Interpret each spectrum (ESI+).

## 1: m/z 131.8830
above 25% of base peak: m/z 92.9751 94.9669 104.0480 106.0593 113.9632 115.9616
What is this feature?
Likely inorganic or metal-containing ion. (p = 0.65). RT = 2.8 min

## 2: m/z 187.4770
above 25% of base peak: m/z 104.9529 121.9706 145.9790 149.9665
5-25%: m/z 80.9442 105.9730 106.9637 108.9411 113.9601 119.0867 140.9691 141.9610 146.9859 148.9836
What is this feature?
No formula scored well. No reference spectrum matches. RT = 2.8 min

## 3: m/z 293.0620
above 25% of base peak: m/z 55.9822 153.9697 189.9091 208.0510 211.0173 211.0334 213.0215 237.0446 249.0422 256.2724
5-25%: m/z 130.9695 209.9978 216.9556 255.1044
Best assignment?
No formula scored well. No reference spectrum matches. RT = 2.9 min

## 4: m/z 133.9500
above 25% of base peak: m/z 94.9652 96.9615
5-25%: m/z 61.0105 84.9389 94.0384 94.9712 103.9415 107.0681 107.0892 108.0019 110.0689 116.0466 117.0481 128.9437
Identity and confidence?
Likely inorganic or metal-containing ion. (p = 0.65). RT = 2.9 min

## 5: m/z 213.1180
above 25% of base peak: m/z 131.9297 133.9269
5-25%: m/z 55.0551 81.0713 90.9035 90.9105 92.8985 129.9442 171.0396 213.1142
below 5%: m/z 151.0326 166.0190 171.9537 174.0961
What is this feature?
No formula scored well. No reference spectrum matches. RT = 2.9 min

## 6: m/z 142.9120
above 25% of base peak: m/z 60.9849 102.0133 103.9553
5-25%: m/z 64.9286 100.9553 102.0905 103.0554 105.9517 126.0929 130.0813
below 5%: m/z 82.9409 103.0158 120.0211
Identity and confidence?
Likely inorganic or metal-containing ion. A better scan would help confirm this. (p = 0.78). RT = 3.0 min

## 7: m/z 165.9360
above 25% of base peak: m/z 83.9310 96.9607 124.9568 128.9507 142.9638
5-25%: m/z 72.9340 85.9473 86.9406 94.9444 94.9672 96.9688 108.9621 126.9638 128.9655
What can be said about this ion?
Likely inorganic or metal-containing ion. (p = 0.80). RT = 3.0 min

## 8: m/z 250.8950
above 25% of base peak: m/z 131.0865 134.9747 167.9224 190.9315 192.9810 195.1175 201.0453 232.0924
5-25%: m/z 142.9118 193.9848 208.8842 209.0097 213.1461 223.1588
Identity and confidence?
Precursor loses C2H2O to 208.8842. No formula scored well. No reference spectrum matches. RT = 3.0 min

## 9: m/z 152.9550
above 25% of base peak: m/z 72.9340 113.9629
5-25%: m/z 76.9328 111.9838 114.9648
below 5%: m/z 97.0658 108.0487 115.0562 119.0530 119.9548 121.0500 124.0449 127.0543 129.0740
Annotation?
Likely inorganic or metal-containing ion. (p = 0.80). RT = 3.0 min

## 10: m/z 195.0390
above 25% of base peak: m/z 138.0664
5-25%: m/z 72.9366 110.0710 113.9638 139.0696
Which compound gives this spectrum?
No formula scored well. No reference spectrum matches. RT = 3.1 min

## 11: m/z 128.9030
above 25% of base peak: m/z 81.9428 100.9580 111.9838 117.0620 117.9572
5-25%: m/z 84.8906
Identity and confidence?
Likely inorganic or metal-containing ion. (p = 0.65). RT = 3.1 min

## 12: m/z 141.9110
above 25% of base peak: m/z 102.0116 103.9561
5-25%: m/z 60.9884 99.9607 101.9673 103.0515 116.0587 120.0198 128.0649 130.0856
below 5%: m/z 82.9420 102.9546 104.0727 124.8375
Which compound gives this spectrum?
Likely inorganic or metal-containing ion. (p = 0.80). RT = 3.1 min

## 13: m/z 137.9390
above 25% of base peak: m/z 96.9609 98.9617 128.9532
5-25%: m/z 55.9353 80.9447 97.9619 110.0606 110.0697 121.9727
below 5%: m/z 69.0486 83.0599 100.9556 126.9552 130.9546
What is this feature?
Likely inorganic or metal-containing ion. (p = 0.80). RT = 3.1 min

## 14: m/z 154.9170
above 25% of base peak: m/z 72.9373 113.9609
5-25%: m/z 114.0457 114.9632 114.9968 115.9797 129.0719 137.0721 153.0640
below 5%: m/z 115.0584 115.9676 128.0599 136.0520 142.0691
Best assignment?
Likely inorganic or metal-containing ion. (p = 0.80). RT = 3.1 min

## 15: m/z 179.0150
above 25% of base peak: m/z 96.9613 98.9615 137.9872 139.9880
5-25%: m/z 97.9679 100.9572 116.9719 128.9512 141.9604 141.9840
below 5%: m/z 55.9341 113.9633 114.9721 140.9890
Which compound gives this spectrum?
Likely inorganic or metal-containing ion. (p = 0.80). RT = 3.1 min

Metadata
Mass spectrometer: Xevo TQ MS
Study design: Pure cultures of the hyperparasitic fungus Lecanicillium psalliotae were grown on different solid substrates (oats, brown rice, white rice, coffee) to compare their metabolite profiles. Runs include blanks and a pooled QC.
Run type: blank
Data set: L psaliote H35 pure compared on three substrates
